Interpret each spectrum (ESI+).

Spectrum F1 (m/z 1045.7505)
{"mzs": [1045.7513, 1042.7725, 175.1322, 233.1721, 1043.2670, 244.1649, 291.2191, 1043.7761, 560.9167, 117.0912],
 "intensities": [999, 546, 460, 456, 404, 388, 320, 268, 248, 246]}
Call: Small ions: 117.0912 C6H13O2+. No confident formula. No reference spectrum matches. Eluted at 10.2 min.

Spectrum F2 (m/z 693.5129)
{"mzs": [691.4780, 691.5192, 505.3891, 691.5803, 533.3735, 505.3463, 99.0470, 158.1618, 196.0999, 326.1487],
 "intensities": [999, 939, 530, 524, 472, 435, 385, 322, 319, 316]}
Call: No confident formula. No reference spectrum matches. Eluted at 10.2 min.

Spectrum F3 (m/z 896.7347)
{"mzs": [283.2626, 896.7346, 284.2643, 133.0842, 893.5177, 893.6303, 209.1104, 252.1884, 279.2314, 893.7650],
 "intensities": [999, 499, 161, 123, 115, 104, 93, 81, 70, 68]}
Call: No confident formula. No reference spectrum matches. Eluted at 10.5 min.

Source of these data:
Source: Homo sapiens
Instrument: maXis
Study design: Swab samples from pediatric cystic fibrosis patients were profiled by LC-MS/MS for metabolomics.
Clinical group: pediatric cystic fibrosis
Method: maXis LC-MS/MS
Study: Pediatric CF samples
Keywords: Cystic fibrosis, pediatric
